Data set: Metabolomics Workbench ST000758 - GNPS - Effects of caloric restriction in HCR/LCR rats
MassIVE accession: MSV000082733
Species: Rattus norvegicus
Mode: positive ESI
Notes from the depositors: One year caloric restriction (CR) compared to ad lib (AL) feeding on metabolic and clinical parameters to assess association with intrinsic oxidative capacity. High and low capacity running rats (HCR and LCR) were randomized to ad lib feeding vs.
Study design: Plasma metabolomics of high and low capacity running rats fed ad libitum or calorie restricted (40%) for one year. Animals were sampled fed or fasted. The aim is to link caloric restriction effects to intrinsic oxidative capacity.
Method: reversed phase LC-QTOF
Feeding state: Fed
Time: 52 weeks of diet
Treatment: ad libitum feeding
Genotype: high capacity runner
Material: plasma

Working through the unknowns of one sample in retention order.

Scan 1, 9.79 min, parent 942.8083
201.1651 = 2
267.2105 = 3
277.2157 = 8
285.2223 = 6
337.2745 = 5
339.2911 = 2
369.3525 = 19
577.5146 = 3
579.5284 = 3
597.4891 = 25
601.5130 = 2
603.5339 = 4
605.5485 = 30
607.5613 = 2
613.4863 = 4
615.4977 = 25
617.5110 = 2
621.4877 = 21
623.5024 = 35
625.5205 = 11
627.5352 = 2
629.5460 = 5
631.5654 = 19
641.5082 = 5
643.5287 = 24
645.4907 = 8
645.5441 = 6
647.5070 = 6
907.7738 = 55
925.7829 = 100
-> Best ion formula, uncertain: C57H109NNaO7+. This ion alone may not settle the call.
Assigned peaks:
925.7829 C57H106NaO7+ (NH3 lost)
643.5287 C39H72NaO5+
629.5460 C39H74NaO4+
625.5205 C39H70NaO4+
615.4977 C37H68NaO5+
597.4891 C37H66NaO4+
369.3525 C27H45+
337.2745 C21H37O3+
285.2223 C20H29O+

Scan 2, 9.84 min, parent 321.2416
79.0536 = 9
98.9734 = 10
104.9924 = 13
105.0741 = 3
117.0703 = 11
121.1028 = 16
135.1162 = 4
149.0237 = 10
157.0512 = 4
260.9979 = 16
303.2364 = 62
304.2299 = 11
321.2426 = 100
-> Best ion formula, uncertain: C20H33O3+.

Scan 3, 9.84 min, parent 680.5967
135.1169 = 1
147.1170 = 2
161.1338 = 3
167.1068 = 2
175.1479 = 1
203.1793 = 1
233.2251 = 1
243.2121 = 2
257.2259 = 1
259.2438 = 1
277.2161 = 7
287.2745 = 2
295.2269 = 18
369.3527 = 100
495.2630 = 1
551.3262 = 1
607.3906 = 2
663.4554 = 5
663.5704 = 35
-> Tentatively CCCc1oc(CCCCCCCCC(=O)OC2CCC3(C)C(=CCC4C3CCC3(C)C(C(C)CCCC(C)C)CCC43)C2)c(C)c1C or a related isomer (C45H74O3, [M+NH4]+). Class: Steroids and steroid derivatives.
Assigned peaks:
663.5704 C45H75O3+ (NH3 lost)
369.3527 C27H45+
295.2269 C18H31O3+
277.2161 C18H29O2+
Chance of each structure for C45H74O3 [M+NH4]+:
CCCCCc1oc(CCCCCCC(=O)OC2CCC3(C)C(=CCC4C3CCC3(C)C(C(C)CCCC(C)C)CCC43)C2)c(C)c1C (14%)
CCCc1oc(CCCCCCCCC(=O)OC2CCC3(C)C(=CCC4C3CCC3(C)C(C(C)CCCC(C)C)CCC43)C2)c(C)c1C (10%)
none of these (76%)

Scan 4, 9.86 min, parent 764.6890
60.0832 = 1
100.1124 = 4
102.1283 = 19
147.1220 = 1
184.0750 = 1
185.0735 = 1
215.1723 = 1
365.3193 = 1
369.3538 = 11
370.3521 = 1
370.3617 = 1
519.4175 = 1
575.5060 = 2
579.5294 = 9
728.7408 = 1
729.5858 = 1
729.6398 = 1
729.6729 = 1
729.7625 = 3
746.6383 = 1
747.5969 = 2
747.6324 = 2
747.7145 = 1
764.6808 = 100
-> Small ions: 102.1283 C6H16N+, 100.1124 C6H14N+. Formula: undetermined. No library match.

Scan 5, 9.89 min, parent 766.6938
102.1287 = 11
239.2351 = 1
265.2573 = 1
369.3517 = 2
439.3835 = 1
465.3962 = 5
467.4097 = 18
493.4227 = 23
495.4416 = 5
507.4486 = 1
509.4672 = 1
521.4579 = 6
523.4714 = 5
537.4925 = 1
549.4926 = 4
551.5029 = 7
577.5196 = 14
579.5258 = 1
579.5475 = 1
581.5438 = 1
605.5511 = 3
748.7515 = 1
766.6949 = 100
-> Ion formula C47H92NO6+; adduct and structure open. Class: Glycerolipids.
Assigned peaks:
766.6949 C47H92NO6+ precursor
605.5511 C39H73O4+
577.5196 C37H69O4+
551.5029 C35H67O4+
523.4714 C33H63O4+
521.4579 C33H61O4+
495.4416 C31H59O4+
467.4097 C29H55O4+
465.3962 C29H53O4+
369.3517 C27H45+

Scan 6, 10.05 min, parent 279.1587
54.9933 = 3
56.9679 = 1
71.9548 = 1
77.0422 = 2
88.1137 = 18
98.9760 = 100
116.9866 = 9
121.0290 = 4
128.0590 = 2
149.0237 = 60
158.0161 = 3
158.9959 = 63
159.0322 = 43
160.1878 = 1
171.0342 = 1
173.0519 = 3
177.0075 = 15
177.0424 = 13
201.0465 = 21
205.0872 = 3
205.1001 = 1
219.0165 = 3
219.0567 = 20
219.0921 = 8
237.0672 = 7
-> Likely calcium adduct ion: CaC10H27N2O4+.

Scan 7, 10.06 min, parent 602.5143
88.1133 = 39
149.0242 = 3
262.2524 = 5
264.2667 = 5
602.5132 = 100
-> Best ion formula, uncertain: C38H68NO4+.

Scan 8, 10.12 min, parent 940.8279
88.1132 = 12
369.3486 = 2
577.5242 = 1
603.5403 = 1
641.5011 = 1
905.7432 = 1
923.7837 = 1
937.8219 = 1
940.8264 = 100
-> Best ion formula, uncertain: C60H108NO6+. What was isolated is the M+2 isotope of that ion.
